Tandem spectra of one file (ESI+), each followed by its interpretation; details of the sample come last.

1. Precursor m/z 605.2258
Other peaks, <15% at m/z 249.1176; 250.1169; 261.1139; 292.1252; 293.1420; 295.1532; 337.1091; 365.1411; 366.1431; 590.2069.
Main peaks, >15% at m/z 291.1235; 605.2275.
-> Ion formula probably C28H38NaO13+. Estimated probability 0.51. RT = 189 s.
Ranked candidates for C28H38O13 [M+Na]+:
- Lyoniresinol 9'-glucoside, COc1cc(C2c3c(cc(OC)c(O)c3OC)CC(CO)C2COC2OC(CO)C(O)C(O)C2O)cc(OC)c1O, p=21%
- not listed, p=79%
Assigned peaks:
- 261.1139 = C15H17O4+
- 293.1420 = C16H21O5+
- 605.2275 = precursor

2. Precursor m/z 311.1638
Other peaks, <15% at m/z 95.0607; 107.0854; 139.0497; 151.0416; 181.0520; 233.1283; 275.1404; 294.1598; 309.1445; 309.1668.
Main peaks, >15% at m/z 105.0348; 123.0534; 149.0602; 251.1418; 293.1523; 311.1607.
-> Ion formula probably C15H23N2O5+. A better scan would help confirm this. Estimated probability 0.84. RT = 191 s.
Assigned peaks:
- 95.0607 = C5H7N2+
- 105.0348 = C7H5O+
- 107.0854 = C8H11+
- 139.0497 = C6H7N2O2+
- 149.0602 = C9H9O2+
- 233.1283 = C13H17N2O2+ (loss of C2H6O3)
- 251.1418 = C13H19N2O3+ (loss of C2H4O2)
- 275.1404 = C15H19N2O3+ (loss of 2 H2O)
- 293.1523 = C15H21N2O4+ (loss of H2O)
- 311.1607 = precursor

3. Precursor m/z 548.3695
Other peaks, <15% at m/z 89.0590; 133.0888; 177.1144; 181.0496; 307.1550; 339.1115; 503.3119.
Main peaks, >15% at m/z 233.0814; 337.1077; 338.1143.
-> Ion formula probably C24H54NO12+. A better scan would help confirm this. Much of the strong signal is not assigned to this ion. RT = 195 s

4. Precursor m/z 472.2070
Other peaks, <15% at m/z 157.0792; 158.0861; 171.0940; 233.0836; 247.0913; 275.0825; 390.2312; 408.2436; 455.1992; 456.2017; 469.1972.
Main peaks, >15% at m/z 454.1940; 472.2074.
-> Precursor loses H2O to 454.1940. Candidate ion formulas, none certain: C28H30N3O2S+, score 0.24; C25H31FN3O3S+, score 0.16. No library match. RT = 195 s

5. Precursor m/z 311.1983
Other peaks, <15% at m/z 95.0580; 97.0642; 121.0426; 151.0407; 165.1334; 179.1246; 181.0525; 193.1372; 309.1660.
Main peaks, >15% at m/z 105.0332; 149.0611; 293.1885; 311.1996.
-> Ion formula probably C16H27N2O4+. Estimated probability 0.77. RT = 197 s.
Assigned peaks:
- 105.0332 = C7H5O+
- 149.0611 = C9H9O2+
- 151.0407 = C8H7O3+
- 293.1885 = C16H25N2O3+ (loss of H2O)
- 311.1996 = precursor

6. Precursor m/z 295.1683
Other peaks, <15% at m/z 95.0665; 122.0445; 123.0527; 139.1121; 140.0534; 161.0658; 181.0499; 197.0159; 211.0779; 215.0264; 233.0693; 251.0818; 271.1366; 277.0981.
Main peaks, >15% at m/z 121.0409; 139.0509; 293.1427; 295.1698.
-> Likely formula C15H22N2O4 ([M+H]+, ion C15H23N2O4+). A better scan would help confirm this. Estimated probability 0.78. RT = 198 s.
Assigned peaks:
- 121.0409 = C6H5N2O+
- 139.0509 = C6H7N2O2+
- 139.1121 = C9H15O+

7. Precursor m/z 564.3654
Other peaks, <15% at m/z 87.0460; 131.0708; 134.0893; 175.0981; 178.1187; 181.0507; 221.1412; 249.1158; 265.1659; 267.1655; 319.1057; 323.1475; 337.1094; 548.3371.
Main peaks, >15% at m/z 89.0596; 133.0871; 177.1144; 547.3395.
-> The ion is C24H54NO13+. A better scan would help confirm this. Estimated probability 0.95. RT = 199 s.
Assigned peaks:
- 89.0596 = C4H9O2+
- 133.0871 = C6H13O3+
- 175.0981 = C8H15O4+
- 265.1659 = C12H25O6+
- 547.3395 = C24H51O13+ (loss of NH3)

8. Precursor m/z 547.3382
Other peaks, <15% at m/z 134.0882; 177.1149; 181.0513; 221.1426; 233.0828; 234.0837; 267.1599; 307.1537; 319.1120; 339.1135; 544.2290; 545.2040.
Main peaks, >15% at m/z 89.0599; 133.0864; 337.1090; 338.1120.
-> The ion is C24H51O13+. Much of the strong signal is not assigned to this ion. RT = 199 s

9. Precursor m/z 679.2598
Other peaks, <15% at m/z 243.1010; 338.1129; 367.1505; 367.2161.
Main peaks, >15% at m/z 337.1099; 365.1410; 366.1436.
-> Ion formula probably C38H40NaO10+. Another ion of the same compound would help confirm this. Estimated probability 0.57. RT = 203 s

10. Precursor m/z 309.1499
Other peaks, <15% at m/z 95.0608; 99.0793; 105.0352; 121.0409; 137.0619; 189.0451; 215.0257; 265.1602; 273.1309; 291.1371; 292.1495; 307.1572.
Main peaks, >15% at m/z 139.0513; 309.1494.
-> Precursor loses H2O to 291.1371, 2 H2O to 273.1309. No formula scored well. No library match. RT = 205 s

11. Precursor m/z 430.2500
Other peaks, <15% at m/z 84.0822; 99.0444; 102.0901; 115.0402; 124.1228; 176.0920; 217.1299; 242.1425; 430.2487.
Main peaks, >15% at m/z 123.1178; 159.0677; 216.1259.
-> Likely COC(=O)CCC(=O)OCCN1C(C)(C)CC(OC(=O)CCC(=O)OC)CC1(C)C (C21H35NO8, [M+H]+). Likely class: Carboxylic acids and derivatives. Estimated probability 0.78. RT = 206 s.
Ranked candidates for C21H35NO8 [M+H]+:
- COC(=O)CCC(=O)OCCN1C(C)(C)CC(OC(=O)CCC(=O)OC)CC1(C)C, p=78%
- not listed, p=22%
Assigned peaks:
- 99.0444 = C5H7O2+
- 102.0901 = C5H12NO+
- 115.0402 = C5H7O3+ from *C(=O)CCC(=O)OC
- 123.1178 = C9H15+
- 216.1259 = C10H18NO4+
- 430.2487 = precursor

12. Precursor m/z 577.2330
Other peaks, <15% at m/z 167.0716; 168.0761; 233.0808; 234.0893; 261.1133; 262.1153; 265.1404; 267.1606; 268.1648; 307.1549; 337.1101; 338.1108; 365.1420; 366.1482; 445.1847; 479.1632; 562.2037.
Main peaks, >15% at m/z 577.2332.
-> Ion formula probably C27H38NaO12+. Estimated probability 0.58. RT = 208 s.
Ranked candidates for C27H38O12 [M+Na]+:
- Ssioriside, COc1cc(CC(CO)C(COC2OCC(O)C(O)C2O)Cc2cc(OC)c(O)c(OC)c2)cc(OC)c1O, p=44%
- not listed, p=56%
Assigned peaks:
- 167.0716 = C9H11O3+
- 265.1404 = C13H22NaO4+
- 267.1606 = C15H23O4+
- 445.1847 = C22H30NaO8+
- 577.2332 = precursor

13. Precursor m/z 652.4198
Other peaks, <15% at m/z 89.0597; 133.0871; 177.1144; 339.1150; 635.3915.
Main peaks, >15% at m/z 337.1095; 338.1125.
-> Ion formula probably C28H62NO15+. RT = 209 s

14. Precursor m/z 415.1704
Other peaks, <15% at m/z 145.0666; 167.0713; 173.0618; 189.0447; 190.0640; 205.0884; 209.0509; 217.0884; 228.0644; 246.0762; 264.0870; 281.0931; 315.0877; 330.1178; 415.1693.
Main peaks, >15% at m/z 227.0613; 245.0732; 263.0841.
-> Candidate ion formulas, none certain: C22H27N2O4S+, score 0.27. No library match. RT = 211 s

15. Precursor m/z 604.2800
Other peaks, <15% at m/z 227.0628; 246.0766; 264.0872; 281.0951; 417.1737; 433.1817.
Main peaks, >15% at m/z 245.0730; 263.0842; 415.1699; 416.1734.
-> Likely formula C30H39N5O7 ([M+Na]+, ion C30H39N5NaO7+). Another ion of the same compound would help confirm this. Estimated probability 0.75. RT = 213 s

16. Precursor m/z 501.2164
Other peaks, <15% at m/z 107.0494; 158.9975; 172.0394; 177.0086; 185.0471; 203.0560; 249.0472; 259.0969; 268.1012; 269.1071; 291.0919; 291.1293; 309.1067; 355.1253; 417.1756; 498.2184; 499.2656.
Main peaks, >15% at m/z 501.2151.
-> Reads as calcium adduct ion (CaC18H39NO12+). Estimated probability 0.57. RT = 217 s

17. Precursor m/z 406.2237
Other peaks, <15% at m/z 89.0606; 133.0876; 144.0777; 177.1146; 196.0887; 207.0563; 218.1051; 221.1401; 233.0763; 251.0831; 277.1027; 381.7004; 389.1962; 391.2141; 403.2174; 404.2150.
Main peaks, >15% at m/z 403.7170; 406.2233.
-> Precursor loses NH3 to 389.1962. Low-mass fragments fit 89.0606 C4H9O2+. Often a marker: 89.0606 (polyethylene glycol unit); isomers are possible. No formula scored well. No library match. RT = 220 s

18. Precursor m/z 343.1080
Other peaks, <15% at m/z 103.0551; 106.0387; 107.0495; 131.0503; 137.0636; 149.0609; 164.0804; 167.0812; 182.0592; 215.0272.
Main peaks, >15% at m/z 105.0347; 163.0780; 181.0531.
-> Precursor loses C6H10O5 to 181.0531. Candidate ion formulas, none certain: C13H19N4O5S+, score 0.11; C18H16FN2O4+, score 0.08. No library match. RT = 225 s

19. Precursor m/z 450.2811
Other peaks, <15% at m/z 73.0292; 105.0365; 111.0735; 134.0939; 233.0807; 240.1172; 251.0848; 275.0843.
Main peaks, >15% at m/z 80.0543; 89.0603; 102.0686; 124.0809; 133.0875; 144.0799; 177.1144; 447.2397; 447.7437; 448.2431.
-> Low-mass fragments fit 89.0603 C4H9O2+, 73.0292 C3H5O2+. Often a marker: 89.0603 (polyethylene glycol unit); isomers are possible. No formula scored well. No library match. RT = 229 s

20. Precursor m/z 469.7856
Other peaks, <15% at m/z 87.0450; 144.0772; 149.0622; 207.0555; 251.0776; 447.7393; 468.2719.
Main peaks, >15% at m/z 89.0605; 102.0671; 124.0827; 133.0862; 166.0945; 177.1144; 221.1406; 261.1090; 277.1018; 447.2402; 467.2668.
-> Low-mass fragments fit 89.0605 C4H9O2+, 87.0450 C4H7O2+. Often a marker: 89.0605 (polyethylene glycol unit); isomers are possible. No formula scored well. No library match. RT = 231 s

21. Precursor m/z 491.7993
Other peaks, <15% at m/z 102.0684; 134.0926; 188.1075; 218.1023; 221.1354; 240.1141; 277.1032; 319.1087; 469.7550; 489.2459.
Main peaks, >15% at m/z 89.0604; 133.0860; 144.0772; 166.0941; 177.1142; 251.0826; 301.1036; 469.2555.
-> Low-mass fragments fit 89.0604 C4H9O2+. Often a marker: 89.0604 (polyethylene glycol unit); isomers are possible. No formula scored well. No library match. RT = 232 s

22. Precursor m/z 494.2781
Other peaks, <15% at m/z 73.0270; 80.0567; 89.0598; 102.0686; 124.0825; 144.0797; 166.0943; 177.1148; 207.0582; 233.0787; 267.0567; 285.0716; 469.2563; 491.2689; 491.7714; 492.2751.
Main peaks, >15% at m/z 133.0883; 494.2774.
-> Low-mass fragments fit 89.0598 C4H9O2+, 73.0270 C3H5O2+. Often a marker: 89.0598 (polyethylene glycol unit); isomers are possible. No formula scored well. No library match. RT = 234 s

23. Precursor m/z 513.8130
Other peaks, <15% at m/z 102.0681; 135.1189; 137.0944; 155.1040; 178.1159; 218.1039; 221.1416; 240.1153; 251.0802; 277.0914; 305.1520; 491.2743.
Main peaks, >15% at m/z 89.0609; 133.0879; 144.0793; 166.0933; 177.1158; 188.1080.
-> Low-mass fragments fit 135.1189 C10H15+, 89.0609 C4H9O2+. Often a marker: 89.0609 (polyethylene glycol unit); isomers are possible. No formula scored well. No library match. RT = 236 s

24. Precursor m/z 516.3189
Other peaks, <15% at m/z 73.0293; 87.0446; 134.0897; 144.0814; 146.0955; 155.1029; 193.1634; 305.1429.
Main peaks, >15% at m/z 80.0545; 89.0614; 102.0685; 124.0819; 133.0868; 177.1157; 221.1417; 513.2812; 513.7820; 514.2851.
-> Ion formula probably C26H46NO9+. A better scan would help confirm this. Estimated probability 0.70. RT = 237 s.
Assigned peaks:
- 73.0293 = C3H5O2+
- 87.0446 = C4H7O2+
- 89.0614 = C4H9O2+
- 133.0868 = C6H13O3+
- 144.0814 = C10H10N+
- 146.0955 = C10H12N+

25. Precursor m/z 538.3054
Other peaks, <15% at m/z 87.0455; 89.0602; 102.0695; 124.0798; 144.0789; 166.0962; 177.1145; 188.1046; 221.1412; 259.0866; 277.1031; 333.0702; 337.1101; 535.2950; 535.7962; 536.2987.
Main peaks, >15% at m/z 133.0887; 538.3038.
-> Ion formula probably C26H45NNaO9+. Another ion of the same compound would help confirm this. Estimated probability 0.55. RT = 238 s.
Assigned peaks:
- 87.0455 = C4H7O2+
- 89.0602 = C4H9O2+
- 144.0789 = C8H11NNa+
- 188.1046 = C10H15NNaO+
- 538.3038 = precursor

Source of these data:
Sample origin: Homo sapiens
MS platform: maXis
Preparation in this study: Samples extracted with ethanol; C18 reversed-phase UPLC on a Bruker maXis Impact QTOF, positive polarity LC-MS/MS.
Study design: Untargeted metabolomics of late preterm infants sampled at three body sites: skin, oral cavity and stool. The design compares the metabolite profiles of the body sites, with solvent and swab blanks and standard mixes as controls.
Clinical group: healthy late preterm infant
Method: C18 RP-UPLC maXis Impact positive mode
Material: skin swab
Tags: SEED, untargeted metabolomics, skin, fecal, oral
